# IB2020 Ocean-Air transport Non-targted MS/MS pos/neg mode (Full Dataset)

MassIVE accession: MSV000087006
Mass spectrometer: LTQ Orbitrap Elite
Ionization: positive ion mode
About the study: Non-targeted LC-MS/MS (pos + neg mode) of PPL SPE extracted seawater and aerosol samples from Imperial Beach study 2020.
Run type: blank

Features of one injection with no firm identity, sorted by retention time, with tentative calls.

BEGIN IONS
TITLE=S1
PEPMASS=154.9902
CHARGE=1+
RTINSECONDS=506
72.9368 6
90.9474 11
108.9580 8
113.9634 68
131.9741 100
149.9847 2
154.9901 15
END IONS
Reads as inorganic or metal-containing ion.

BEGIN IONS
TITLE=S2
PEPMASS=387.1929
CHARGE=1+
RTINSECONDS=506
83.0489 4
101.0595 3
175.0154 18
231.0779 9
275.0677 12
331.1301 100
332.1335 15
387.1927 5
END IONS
Best ion formula, uncertain: C21H32KO4+. Another ion of the same compound would help confirm this.
Assigned peaks: 387.1927 = C21H32KO4+ precursor; 331.1301 = C17H24KO4+ loss of C4H8; 275.0677 = C13H16KO4+ loss of C8H16; 231.0779 = C12H16KO2+ loss of C9H16O2; 175.0154 = C8H8KO2+; 83.0489 = C5H7O+

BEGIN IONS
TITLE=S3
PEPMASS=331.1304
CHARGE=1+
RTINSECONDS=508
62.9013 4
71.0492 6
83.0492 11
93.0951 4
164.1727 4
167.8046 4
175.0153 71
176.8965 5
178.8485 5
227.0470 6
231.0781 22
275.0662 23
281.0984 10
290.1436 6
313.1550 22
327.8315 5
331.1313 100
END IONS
Best ion formula, uncertain: C15H24O6P+.
Candidates for C15H23O6P [M+H]+, with the chance of each: CCCCOP(=O)(OCC1(CO)COC1)Oc1ccccc1 (in silico) (0.15); not listed (0.85)
Assigned peaks: 331.1313 = C15H24O6P+ precursor; 231.0781 = C10H16O4P+ loss of C5H8O2; 227.0470 = C10H12O4P+ loss of C5H12O2; 175.0153 = C6H8O4P+ loss of C9H16O2; 83.0492 = C5H7O+; 71.0492 = C4H7O+

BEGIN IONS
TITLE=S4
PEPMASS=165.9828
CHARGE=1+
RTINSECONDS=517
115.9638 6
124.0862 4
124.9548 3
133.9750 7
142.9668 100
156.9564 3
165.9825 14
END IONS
Reads as inorganic or metal-containing ion.

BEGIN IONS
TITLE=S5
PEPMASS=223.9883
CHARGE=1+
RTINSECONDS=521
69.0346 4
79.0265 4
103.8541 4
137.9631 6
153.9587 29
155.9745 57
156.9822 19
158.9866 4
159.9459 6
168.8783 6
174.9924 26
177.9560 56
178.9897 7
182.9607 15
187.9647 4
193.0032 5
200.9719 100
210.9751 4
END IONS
Reads as inorganic or metal-containing ion.

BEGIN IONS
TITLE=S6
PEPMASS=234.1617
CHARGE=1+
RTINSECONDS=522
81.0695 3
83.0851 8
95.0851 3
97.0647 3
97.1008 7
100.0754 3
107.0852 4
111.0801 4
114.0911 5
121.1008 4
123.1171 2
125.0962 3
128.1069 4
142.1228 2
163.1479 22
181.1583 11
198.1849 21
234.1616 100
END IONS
Best ion formula, uncertain: C12H25ClNO+.
Assigned peaks: 234.1616 = C12H25ClNO+ precursor; 198.1849 = C12H24NO+ loss of HCl; 142.1228 = C8H16NO+ loss of C4H9Cl; 128.1069 = C7H14NO+ loss of C5H11Cl; 125.0962 = C8H13O+ loss of C4H12ClN; 123.1171 = C9H15+ loss of C3H10ClNO; 121.1008 = C9H13+ loss of C3H12ClNO; 114.0911 = C6H12NO+ loss of C6H13Cl; 111.0801 = C7H11O+ loss of C5H14ClN; 107.0852 = C8H11+ loss of C4H14ClNO; 100.0754 = C5H10NO+ loss of C7H15Cl; 97.1008 = C7H13+ loss of C5H12ClNO; 97.0647 = C6H9O+ loss of C6H16ClN; 95.0851 = C7H11+ loss of C5H14ClNO; 83.0851 = C6H11+ loss of C6H14ClNO; 81.0695 = C6H9+ loss of C6H16ClNO

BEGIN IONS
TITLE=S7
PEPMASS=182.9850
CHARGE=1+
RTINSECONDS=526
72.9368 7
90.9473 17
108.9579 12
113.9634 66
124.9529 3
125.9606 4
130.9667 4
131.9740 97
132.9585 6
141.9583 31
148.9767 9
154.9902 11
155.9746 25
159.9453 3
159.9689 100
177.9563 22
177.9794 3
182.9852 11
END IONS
Reads as inorganic or metal-containing ion.

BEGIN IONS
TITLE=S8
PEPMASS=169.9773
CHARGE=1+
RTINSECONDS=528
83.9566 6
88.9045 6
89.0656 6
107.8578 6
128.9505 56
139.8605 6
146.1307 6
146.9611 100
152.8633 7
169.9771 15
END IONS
Reads as inorganic or metal-containing ion.

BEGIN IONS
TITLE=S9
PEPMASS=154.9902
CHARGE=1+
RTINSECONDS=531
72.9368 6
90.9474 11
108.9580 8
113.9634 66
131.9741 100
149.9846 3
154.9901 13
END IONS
Reads as inorganic or metal-containing ion.

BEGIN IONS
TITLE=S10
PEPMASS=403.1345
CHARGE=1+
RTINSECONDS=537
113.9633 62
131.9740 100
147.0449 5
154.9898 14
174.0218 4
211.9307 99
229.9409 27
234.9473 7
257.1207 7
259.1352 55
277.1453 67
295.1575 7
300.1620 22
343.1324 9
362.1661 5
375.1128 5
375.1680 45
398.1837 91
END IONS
Likely iron adduct ion: FeC16H31N2O4S+.

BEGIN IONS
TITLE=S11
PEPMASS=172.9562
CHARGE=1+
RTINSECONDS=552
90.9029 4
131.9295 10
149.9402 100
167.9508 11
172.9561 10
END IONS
Reads as inorganic or metal-containing ion.

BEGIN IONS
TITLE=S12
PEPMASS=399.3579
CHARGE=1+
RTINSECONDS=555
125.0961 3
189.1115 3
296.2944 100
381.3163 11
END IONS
Likely formula C23H46N2O3 ([M+H]+, ion C23H47N2O3+). Likely class: Carboxylic acids and derivatives. This scan alone may not settle the call.
Candidates for C23H46N2O3 [M+H]+, with the chance of each: pendecamaine, CCCCCCCCCCCCCCCC(=O)NCCC[N+](C)(C)CC(=O)[O-] (0.32); not listed (0.68)
Assigned peaks: 296.2944 = C19H38NO+ loss of C4H9NO2

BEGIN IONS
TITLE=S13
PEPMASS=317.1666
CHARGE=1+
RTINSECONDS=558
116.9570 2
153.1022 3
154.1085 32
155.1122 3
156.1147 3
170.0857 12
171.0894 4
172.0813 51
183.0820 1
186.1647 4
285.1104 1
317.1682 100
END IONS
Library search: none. No formula scored well.

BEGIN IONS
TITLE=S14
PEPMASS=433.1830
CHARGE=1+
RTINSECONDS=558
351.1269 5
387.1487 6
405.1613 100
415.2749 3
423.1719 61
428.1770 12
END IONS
Best ion formula, uncertain: C21H30NaO8+. This scan alone may not settle the call. Much of the strong signal is not assigned to this ion.

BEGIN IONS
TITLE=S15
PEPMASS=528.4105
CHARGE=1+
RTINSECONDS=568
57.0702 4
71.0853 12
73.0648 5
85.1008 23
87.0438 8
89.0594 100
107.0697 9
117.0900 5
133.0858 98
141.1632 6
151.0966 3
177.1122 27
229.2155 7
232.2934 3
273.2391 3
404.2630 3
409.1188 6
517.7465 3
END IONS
[M+NH4]+ of C26H54O9; a weak lead is CCCCCCCCCCOCCOCCOCCOCCOCCOCCOCCOCCO or something close to it. Likely class: Organooxygen compounds.
Candidates for C26H54O9 [M+NH4]+, with the chance of each: CCCCCCCCCCOCCOCCOCCOCCOCCOCCOCCOCCO (0.69); not listed (0.31)
Assigned peaks: 229.2155 = C14H29O2+; 177.1122 = C8H17O4+; 141.1632 = C10H21+; 133.0858 = C6H13O3+; 117.0900 = C6H13O2+; 107.0697 = C4H11O3+; 89.0594 = C4H9O2+; 87.0438 = C4H7O2+; 85.1008 = C6H13+; 73.0648 = C4H9O+; 71.0853 = C5H11+

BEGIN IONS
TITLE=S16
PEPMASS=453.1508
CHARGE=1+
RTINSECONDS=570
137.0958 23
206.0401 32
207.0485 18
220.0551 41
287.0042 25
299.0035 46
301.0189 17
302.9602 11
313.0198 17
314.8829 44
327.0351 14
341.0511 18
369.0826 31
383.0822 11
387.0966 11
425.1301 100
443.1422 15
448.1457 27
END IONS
Likely calcium adduct ion: CaC17H30N2O8Na+.

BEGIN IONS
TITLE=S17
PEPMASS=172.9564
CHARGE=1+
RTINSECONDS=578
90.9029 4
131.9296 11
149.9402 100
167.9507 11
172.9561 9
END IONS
Reads as inorganic or metal-containing ion.

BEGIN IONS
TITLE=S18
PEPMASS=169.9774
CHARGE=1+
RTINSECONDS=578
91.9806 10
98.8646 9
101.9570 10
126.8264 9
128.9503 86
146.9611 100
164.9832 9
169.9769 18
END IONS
Reads as inorganic or metal-containing ion. This scan alone may not settle the call.

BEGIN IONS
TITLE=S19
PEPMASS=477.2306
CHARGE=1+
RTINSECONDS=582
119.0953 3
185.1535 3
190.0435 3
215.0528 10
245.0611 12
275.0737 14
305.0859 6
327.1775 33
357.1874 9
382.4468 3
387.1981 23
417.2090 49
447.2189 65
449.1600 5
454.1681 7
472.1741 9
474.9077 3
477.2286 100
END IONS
Best ion formula, uncertain: C20H38NaO11+.
Assigned peaks: 477.2286 = C20H38NaO11+ precursor; 447.2189 = C19H36NaO10+ loss of CH2O; 417.2090 = C18H34NaO9+ loss of C2H4O2; 387.1981 = C17H32NaO8+ loss of C3H6O3; 357.1874 = C16H30NaO7+ loss of C4H8O4; 327.1775 = C15H28NaO6+ loss of C5H10O5; 275.0737 = C9H16NaO8+; 215.0528 = C7H12NaO6+; 185.1535 = C11H21O2+

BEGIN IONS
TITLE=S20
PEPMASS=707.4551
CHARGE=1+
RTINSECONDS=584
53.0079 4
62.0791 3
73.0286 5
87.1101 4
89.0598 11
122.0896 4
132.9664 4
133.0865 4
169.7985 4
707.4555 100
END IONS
The ion is C34H68NaO13+. Another ion of the same compound would help confirm this.

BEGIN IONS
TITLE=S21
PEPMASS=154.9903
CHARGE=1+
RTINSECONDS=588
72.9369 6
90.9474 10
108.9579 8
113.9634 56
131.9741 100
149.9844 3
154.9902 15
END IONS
Reads as inorganic or metal-containing ion.

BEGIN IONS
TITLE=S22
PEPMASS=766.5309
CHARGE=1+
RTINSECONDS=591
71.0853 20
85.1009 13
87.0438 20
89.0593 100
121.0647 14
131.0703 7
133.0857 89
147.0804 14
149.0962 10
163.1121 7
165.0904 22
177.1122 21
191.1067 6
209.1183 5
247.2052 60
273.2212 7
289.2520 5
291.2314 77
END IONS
[M+NH4]+ of C39H72O13; a weak lead is CCCCCCCCCc1ccc(OCCOCCOCCOCCOCCOCCOCCOCCOCCOCCOCCOCCO)cc1 or something close to it.
Candidates for C39H72O13 [M+NH4]+, with the chance of each: CCCCCCCCCc1ccc(OCCOCCOCCOCCOCCOCCOCCOCCOCCOCCOCCOCCO)cc1 (0.33); CCCCCCC(C)(C)c1ccc(OCCOCCOCCOCCOCCOCCOCCOCCOCCOCCOCCOCCO)cc1 (0.04); not listed (0.63)
Assigned peaks: 291.2314 = C19H31O2+; 289.2520 = C20H33O+; 273.2212 = C19H29O+; 247.2052 = C17H27O+; 191.1067 = C12H15O2+; 177.1122 = C8H17O4+; 165.0904 = C10H13O2+; 163.1121 = C11H15O+; 149.0962 = C10H13O+; 147.0804 = C10H11O+; 133.0857 = C6H13O3+; 131.0703 = C6H11O3+; 121.0647 = C8H9O+; 89.0593 = C4H9O2+; 87.0438 = C4H7O2+; 85.1009 = C6H13+; 71.0853 = C5H11+

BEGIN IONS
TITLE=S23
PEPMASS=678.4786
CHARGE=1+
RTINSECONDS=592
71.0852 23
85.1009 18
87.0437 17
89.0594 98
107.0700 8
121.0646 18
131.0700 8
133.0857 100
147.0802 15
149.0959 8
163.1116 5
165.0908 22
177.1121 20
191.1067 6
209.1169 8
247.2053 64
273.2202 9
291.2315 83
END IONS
[M+NH4]+ of C35H64O11; a weak lead is CCCCCCCCCc1ccc(OCCOCCOCCOCCOCCOCCOCCOCCOCCOCCO)cc1 or something close to it. Likely class: Phenol ethers.
Candidates for C35H64O11 [M+NH4]+, with the chance of each: CCCCCCCCCc1ccc(OCCOCCOCCOCCOCCOCCOCCOCCOCCOCCO)cc1 (0.18); CCCCCCC(C)(C)c1ccc(OCCOCCOCCOCCOCCOCCOCCOCCOCCOCCO)cc1 (0.14); CC(C)CC(C)CC(C)c1ccc(OCCOCCOCCOCCOCCOCCOCCOCCOCCOCCO)cc1 (0.06); not listed (0.62)
Assigned peaks: 291.2315 = C19H31O2+; 273.2202 = C19H29O+; 247.2053 = C17H27O+; 209.1169 = C12H17O3+; 191.1067 = C12H15O2+; 177.1121 = C8H17O4+; 165.0908 = C10H13O2+; 163.1116 = C11H15O+; 149.0959 = C10H13O+; 147.0802 = C10H11O+; 133.0857 = C6H13O3+; 131.0700 = C6H11O3+; 121.0646 = C8H9O+; 107.0700 = C4H11O3+; 89.0594 = C4H9O2+; 87.0437 = C4H7O2+; 85.1009 = C6H13+; 71.0852 = C5H11+

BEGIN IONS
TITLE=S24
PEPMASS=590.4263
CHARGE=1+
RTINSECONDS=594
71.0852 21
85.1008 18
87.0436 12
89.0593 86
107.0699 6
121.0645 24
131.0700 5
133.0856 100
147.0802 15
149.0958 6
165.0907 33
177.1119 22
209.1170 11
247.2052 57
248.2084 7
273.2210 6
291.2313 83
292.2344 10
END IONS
[M+NH4]+ of C31H56O9; a weak lead is CCCCCCCCCc1ccc(OCCOCCOCCOCCOCCOCCOCCOCCO)cc1 or something close to it. Likely class: Phenol ethers.
Candidates for C31H56O9 [M+NH4]+, with the chance of each: CCCCCCCCCc1ccc(OCCOCCOCCOCCOCCOCCOCCOCCO)cc1 (0.30); CCCCCCC(C)(C)c1ccc(OCCOCCOCCOCCOCCOCCOCCOCCO)cc1 (0.20); not listed (0.50)
Assigned peaks: 291.2313 = C19H31O2+; 273.2210 = C19H29O+; 247.2052 = C17H27O+; 209.1170 = C12H17O3+; 165.0907 = C10H13O2+; 149.0958 = C10H13O+; 147.0802 = C10H11O+; 131.0700 = C6H11O3+; 121.0645 = C8H9O+; 107.0699 = C4H11O3+; 87.0436 = C4H7O2+; 85.1008 = C6H13+; 71.0852 = C5H11+

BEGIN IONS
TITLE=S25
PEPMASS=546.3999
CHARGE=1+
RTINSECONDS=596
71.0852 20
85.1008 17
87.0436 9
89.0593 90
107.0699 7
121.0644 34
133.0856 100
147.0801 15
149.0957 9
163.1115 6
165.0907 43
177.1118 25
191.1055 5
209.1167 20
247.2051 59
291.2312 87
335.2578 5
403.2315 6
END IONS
[M+NH4]+ of C29H52O8; a weak lead is CCCCCCCCCc1ccc(OCCOCCOCCOCCOCCOCCOCCO)cc1 or something close to it. Likely class: Benzene and substituted derivatives.
Candidates for C29H52O8 [M+NH4]+, with the chance of each: CCCCCCCCCc1ccc(OCCOCCOCCOCCOCCOCCOCCO)cc1 (0.22); CCCCCCC(C)(C)c1ccc(OCCOCCOCCOCCOCCOCCOCCO)cc1 (0.18); not listed (0.60)
Assigned peaks: 403.2315 = C20H35O8+ loss of C9H21N; 291.2312 = C19H31O2+; 247.2051 = C17H27O+; 209.1167 = C12H17O3+; 191.1055 = C12H15O2+; 165.0907 = C10H13O2+; 163.1115 = C11H15O+; 149.0957 = C10H13O+; 147.0801 = C10H11O+; 121.0644 = C8H9O+; 107.0699 = C4H11O3+; 87.0436 = C4H7O2+; 85.1008 = C6H13+; 71.0852 = C5H11+
